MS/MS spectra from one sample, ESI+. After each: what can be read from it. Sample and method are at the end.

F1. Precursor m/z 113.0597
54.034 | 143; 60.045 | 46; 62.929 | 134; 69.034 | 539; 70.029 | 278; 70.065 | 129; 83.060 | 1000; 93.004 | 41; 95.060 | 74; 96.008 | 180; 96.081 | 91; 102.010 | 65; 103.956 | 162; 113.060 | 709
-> Small ions: 83.060 C4H7N2+, 70.029 C3H4NO+, 69.034 C4H5O+, 54.034 C3H4N+. tR 218 s.

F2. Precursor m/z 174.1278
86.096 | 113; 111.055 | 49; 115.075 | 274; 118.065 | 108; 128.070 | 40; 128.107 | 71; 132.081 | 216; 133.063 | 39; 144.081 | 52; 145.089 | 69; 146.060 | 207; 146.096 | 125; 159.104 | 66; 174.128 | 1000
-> Ion formula C12H16N+; adduct and structure open. Estimated probability 1.00. tR 215 s.
Candidates, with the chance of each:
2,2,4-Trimethyl-1,2-dihydroquinoline, CC1=CC(C)(C)Nc2ccccc21 as [M+H]+ 0.30
2-(1,2,3,4-tetrahydroquinolin-2-yl)propan-2-ol, CC(C)(O)C1CCc2ccccc2N1 as [M+H-H2O]+ 0.04
other 0.66
Fragment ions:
86.096: C5H12N+ (loss of C7H4)
118.065: C8H8N+ (loss of C4H8)
132.081: C9H10N+ (loss of C3H6)
144.081: C10H10N+ (loss of C2H6)
145.089: C10H11N+•
146.096: C10H12N+ (loss of C2H4)
159.104: C11H13N+•
174.128: C12H16N+ (precursor)

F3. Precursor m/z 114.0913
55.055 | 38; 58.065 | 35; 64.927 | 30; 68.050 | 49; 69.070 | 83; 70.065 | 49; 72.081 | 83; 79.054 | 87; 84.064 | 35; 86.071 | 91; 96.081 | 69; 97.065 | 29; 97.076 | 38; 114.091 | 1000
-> Ion formula C6H12NO+; adduct and structure open. Estimated probability 1.00. tR 231 s.
Fragment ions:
55.055: C4H7+ (loss of C2H5NO)
58.065: C3H8N+ (loss of C3H4O)
68.050: C4H6N+ (loss of C2H6O)
69.070: C5H9+ (loss of CH3NO)
70.065: C4H8N+ (loss of C2H4O)
72.081: C4H10N+ (loss of C2H2O)
79.054: C6H7+ (loss of H2O + NH3)
96.081: C6H10N+ (loss of H2O)
97.065: C6H9O+ (loss of NH3)
114.091: C6H12NO+ (precursor)

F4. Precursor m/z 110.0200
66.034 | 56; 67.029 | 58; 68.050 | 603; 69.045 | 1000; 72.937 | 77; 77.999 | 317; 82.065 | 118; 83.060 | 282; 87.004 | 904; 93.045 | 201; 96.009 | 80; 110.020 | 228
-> Unassigned. tR 229 s.

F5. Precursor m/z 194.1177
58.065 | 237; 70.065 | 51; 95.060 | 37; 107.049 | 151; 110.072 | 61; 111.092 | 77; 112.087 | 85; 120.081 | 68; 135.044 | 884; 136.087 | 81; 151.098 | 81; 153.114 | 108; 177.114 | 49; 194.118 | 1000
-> Ion C11H16NO2+, likely [M+H]+ of C11H15NO2; structure open. Estimated probability 0.90. tR 217 s.
Fragment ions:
58.065: C3H8N+
70.065: C4H8N+
107.049: C7H7O+ (loss of C4H9NO)
120.081: C8H10N+ (loss of C3H6O2)
135.044: C8H7O2+ (loss of C3H9N)
194.118: C11H16NO2+ (precursor)

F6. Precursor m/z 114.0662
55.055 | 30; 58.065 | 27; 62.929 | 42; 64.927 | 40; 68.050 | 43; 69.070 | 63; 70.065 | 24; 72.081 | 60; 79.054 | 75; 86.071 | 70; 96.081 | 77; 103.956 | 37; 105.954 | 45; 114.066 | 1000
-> Ion formula C4H8N3O+; adduct and structure open. tR 217 s.

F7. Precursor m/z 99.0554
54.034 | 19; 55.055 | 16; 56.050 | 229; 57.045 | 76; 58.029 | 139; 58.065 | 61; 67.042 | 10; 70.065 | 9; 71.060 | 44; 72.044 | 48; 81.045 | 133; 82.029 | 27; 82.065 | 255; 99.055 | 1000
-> Ion formula C4H7N2O+; adduct and structure open. Estimated probability 1.00. tR 212 s.
Fragment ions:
54.034: C3H4N+ (loss of CH3NO)
56.050: C3H6N+ (loss of HNCO)
57.045: C2H5N2+ (loss of C2H2O)
58.029: C2H4NO+ (loss of C2H3N)
71.060: C3H7N2+ (loss of CO)
72.044: C3H6NO+ (loss of HCN)
81.045: C4H5N2+ (loss of H2O)
82.029: C4H4NO+ (loss of NH3)
99.055: C4H7N2O+ (precursor)

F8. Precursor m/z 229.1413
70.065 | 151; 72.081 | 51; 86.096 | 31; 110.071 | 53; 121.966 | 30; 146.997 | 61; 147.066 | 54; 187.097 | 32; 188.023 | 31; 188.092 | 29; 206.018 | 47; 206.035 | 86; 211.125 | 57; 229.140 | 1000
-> Small ions: 110.071 C5H8N3+, 86.096 C5H12N+, 72.081 C4H10N+, 70.065 C4H8N+. tR 228 s.

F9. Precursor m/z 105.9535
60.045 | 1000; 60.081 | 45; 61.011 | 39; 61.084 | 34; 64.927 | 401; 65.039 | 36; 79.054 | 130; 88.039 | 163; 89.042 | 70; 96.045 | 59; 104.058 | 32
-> No confident match or formula. tR 222 s.

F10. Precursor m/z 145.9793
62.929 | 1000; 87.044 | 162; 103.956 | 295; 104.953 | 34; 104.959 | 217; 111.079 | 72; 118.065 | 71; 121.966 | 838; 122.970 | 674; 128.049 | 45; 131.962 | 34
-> Reads as inorganic or metal-containing ion. Estimated probability 0.80. tR 229 s.

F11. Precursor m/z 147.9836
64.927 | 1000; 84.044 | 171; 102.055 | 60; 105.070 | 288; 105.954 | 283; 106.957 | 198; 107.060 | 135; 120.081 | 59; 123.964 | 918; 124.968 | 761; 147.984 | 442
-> Reads as inorganic or metal-containing ion. Estimated probability 0.80. tR 208 s.

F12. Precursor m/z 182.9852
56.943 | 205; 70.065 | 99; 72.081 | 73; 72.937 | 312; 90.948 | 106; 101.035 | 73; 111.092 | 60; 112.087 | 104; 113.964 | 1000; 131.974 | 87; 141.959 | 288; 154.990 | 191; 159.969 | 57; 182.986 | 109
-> Reads as iron adduct ion (FeC5H7N2O2+). Estimated probability 0.89. tR 223 s.

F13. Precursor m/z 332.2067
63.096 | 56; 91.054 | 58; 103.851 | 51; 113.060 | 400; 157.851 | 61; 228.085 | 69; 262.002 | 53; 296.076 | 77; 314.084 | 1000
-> Best ion formula, uncertain: C16H30NO6+. This scan alone may not settle the call. tR 220 s.

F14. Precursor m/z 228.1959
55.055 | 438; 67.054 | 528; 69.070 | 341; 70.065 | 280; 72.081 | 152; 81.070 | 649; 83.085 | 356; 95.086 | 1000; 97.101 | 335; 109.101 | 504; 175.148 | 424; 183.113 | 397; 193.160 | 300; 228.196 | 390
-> Ion C13H26NO2+, likely [M+H]+ of C13H25NO2; structure open. Estimated probability 0.78. tR 211 s.
Candidates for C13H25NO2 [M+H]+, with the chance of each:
13-aminotridec-8-enoic acid, NCCCCC=CCCCCCCC(=O)O 0.12
other 0.88
Fragment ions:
55.055: C4H7+
67.054: C5H7+
69.070: C5H9+
70.065: C4H8N+
72.081: C4H10N+
81.070: C6H9+
83.085: C6H11+
95.086: C7H11+
97.101: C7H13+
109.101: C8H13+
175.148: C13H19+ (loss of 2 H2O + NH3)
193.160: C13H21O+ (loss of H2O + NH3)
228.196: C13H26NO2+ (precursor)

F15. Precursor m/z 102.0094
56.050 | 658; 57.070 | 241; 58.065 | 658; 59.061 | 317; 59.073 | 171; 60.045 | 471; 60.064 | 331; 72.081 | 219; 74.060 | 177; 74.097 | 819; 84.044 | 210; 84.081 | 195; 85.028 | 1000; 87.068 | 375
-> Not annotated. tR 219 s.

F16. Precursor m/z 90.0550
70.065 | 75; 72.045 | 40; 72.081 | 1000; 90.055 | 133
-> Ion formula C3H8NO2+; adduct and structure open. Much of the strong signal is not assigned to this ion. tR 231 s.

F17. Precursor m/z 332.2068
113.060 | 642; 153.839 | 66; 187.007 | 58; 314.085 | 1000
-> Best ion formula, uncertain: C16H30NO6+. This scan alone may not settle the call. tR 210 s.

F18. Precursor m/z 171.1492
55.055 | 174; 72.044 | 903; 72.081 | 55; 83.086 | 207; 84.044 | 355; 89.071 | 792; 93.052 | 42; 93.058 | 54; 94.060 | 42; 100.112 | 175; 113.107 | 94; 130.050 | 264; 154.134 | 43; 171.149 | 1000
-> Ion C9H19N2O+, likely [M+H]+ of C9H18N2O; structure open. Estimated probability 0.81. tR 222 s.
Fragment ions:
55.055: C4H7+
72.044: C3H6NO+ (loss of C6H13N)
72.081: C4H10N+ (loss of C5H9NO)
83.086: C6H11+ (loss of C3H8N2O)
84.044: C4H6NO+ (loss of C5H13N)
89.071: C3H9N2O+ (loss of C6H10)
100.112: C6H14N+ (loss of C3H5NO)
113.107: C6H13N2+ (loss of C3H6O)
171.149: C9H19N2O+ (precursor)

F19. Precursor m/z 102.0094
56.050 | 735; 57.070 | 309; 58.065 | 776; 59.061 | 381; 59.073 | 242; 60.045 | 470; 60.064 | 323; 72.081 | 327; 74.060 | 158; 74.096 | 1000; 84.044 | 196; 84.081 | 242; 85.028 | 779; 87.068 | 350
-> Unassigned. tR 229 s.

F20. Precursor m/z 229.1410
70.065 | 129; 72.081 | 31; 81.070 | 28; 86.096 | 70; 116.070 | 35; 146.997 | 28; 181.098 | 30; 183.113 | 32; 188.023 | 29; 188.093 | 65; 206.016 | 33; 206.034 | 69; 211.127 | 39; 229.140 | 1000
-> Small ions: 86.096 C5H12N+, 72.081 C4H10N+, 70.065 C4H8N+. tR 217 s.

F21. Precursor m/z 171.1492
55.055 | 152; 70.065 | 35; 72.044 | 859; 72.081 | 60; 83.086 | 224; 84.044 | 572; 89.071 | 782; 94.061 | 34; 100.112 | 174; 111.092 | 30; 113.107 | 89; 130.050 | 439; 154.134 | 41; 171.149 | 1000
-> Ion C9H19N2O+, likely [M+H]+ of C9H18N2O; structure open. Estimated probability 0.81. tR 211 s.
Fragment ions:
55.055: C4H7+
70.065: C4H8N+
72.044: C3H6NO+ (loss of C6H13N)
72.081: C4H10N+ (loss of C5H9NO)
83.086: C6H11+ (loss of C3H8N2O)
84.044: C4H6NO+ (loss of C5H13N)
89.071: C3H9N2O+ (loss of C6H10)
100.112: C6H14N+ (loss of C3H5NO)
113.107: C6H13N2+ (loss of C3H6O)
171.149: C9H19N2O+ (precursor)

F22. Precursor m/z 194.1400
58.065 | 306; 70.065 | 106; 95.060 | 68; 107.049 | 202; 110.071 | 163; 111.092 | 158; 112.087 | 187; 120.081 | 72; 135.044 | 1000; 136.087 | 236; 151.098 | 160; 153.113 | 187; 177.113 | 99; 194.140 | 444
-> Best ion formula, uncertain: C9H16N5+. Estimated probability 0.83. tR 230 s.
Fragment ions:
58.065: C3H8N+
70.065: C4H8N+
95.060: C5H7N2+ (loss of C4H9N3)
110.071: C5H8N3+ (loss of C4H8N2)
111.092: C6H11N2+ (loss of C3H5N3)
112.087: C5H10N3+ (loss of C4H6N2)
136.087: C7H10N3+ (loss of C2H6N2)
151.098: C7H11N4+ (loss of C2H5N)
153.113: C7H13N4+ (loss of C2H3N)
194.140: C9H16N5+ (precursor)

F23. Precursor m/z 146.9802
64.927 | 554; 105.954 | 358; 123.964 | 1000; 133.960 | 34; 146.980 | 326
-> Reads as inorganic or metal-containing ion. Estimated probability 0.80. tR 216 s.

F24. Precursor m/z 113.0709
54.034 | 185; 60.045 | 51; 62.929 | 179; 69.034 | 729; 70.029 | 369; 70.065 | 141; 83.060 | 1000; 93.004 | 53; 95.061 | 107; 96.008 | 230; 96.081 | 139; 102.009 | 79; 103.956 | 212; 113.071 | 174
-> Ion C5H9N2O+, likely [M+H]+ of C5H8N2O; structure open. Estimated probability 0.72. tR 217 s.
Candidates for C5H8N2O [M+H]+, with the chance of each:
2H-pyrimidin-1-ylmethanol, OCN1C=CC=NC1 0.13
other 0.87
Fragment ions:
54.034: C3H4N+ (loss of C2H5NO)
60.045: C2H6NO+ (loss of C3H3N)
69.034: C4H5O+ (loss of CH4N2)
70.029: C3H4NO+ (loss of C2H5N)
70.065: C4H8N+ (loss of HNCO)
83.060: C4H7N2+ (loss of CH2O)
95.061: C5H7N2+ (loss of H2O)
113.071: C5H9N2O+ (precursor)

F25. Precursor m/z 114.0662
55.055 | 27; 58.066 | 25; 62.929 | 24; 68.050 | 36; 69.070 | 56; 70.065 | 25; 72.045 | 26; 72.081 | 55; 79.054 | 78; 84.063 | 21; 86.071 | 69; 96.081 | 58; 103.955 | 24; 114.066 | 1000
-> Ion formula C4H8N3O+; adduct and structure open. tR 228 s.

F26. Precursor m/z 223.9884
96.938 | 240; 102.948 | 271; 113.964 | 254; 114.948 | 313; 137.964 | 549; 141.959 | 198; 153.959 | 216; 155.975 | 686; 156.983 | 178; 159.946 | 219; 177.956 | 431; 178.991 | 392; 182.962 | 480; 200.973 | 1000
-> Reads as inorganic or metal-containing ion. Estimated probability 0.80. tR 220 s.

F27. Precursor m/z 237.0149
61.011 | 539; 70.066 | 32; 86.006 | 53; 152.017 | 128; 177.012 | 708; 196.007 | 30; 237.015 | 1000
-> Tentatively 2-(4,5-dihydro-1,3-thiazol-2-yl)-1,3-benzothiazol-6-ol, Oc1ccc2nc(C3=NCCS3)sc2c1 (C10H8N2OS2, [M+H]+). Class: Benzothiazoles. Estimated probability 0.53. tR 232 s.
Candidates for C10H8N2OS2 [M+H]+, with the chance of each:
2-(4,5-dihydro-1,3-thiazol-2-yl)-1,3-benzothiazol-6-ol, Oc1ccc2nc(C3=NCCS3)sc2c1 0.53
other 0.47
Fragment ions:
61.011: C2H5S+
86.006: C3H4NS+
152.017: C7H6NOS+ (loss of C3H3NS)
177.012: C8H5N2OS+ (loss of C2H4S)
237.015: C10H9N2OS2+ (precursor)

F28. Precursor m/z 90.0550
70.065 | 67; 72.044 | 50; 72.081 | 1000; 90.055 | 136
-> Ion formula C3H8NO2+; adduct and structure open. Much of the strong signal is not assigned to this ion. tR 219 s.

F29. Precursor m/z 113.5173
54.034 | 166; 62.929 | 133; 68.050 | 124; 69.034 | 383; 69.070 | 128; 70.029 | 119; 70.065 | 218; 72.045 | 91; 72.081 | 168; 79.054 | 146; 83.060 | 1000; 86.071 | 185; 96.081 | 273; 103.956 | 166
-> Unassigned. tR 230 s.

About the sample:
Instrument: Q Exactive
Sample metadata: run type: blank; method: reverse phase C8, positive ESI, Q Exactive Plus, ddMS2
Project: Mice GIMap Large-Intestine Positive
